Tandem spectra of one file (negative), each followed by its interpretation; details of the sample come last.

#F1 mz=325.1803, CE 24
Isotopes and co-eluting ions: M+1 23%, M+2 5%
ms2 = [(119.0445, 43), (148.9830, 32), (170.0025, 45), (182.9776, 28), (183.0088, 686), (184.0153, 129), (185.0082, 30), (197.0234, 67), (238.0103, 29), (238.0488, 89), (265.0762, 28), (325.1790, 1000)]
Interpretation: Likely iron adduct ion: FeC12H33N2O4-. Estimated probability 0.54. Observed at 176 s.

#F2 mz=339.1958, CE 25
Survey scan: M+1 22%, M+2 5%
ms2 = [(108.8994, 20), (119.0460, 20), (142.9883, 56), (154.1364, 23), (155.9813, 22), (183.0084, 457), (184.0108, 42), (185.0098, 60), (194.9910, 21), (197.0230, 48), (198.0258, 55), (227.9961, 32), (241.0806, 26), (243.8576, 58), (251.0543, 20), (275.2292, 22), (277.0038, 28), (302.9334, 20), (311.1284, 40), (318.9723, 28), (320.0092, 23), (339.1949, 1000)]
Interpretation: Tentative composition C22H27O3-. A better scan would help confirm this. Observed at 181 s.

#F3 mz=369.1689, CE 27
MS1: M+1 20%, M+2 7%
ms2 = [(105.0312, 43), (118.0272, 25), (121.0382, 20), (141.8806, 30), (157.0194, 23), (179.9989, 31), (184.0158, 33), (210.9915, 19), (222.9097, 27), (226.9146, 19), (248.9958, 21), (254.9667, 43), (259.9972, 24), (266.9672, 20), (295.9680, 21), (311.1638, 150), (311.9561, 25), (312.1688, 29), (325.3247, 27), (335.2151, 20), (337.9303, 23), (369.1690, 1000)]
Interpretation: Tentative composition C22H25O5-. Observed at 192 s.

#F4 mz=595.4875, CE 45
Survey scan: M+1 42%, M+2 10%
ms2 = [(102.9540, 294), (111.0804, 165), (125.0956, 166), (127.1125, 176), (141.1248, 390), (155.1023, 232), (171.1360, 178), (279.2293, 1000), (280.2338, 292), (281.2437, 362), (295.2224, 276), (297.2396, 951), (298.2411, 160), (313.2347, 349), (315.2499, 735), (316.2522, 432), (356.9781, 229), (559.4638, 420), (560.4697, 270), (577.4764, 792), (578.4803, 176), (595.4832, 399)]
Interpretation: Possibly a dimer of the ion at 297.2396. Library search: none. No formula scored well. Mass differences fit H2O to 577.4764, 2 H2O to 559.4638. Low-mass fragments fit 127.1125 C8H15O-. Observed at 197 s.

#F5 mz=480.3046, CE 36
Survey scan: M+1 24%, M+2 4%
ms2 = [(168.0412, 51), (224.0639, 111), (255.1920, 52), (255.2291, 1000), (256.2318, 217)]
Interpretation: Tentative composition C23H47NO7P-. A better scan would help confirm this. Much of the strong signal is not assigned to this ion. Observed at 200 s.

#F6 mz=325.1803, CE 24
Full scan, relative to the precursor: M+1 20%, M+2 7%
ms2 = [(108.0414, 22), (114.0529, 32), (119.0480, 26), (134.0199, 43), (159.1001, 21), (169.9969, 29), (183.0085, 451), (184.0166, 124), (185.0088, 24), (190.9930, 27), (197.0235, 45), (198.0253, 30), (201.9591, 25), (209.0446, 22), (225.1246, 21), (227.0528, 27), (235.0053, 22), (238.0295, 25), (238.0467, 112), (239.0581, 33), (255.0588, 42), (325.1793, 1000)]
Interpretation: Tentative composition C18H29O3S-. This spectrum alone may not be enough to confirm it. Observed at 206 s.

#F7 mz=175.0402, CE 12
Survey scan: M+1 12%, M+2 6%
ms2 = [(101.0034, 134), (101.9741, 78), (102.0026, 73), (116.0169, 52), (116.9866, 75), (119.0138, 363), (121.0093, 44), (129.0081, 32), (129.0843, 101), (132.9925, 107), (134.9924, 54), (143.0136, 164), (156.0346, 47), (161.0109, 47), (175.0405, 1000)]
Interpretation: Likely calcium adduct ion: CaC4H11N2O3-. Estimated probability 0.82. Observed at 210 s.

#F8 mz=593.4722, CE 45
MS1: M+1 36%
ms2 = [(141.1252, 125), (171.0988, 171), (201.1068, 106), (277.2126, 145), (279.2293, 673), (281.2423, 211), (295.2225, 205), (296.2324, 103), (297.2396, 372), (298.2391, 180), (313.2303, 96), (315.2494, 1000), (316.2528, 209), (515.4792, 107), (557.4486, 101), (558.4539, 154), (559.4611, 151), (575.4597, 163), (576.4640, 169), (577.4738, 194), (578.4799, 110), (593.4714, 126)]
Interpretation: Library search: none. No formula scored well. Mass differences fit H2O to 575.4597, 2 H2O to 557.4486. Observed at 211 s.

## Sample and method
Source: Homo sapiens
MS platform: Agilent 6550 QTOF
Material: follicular fluid
Clinical group: unexplained infertility
Method: HILIC negative mode
This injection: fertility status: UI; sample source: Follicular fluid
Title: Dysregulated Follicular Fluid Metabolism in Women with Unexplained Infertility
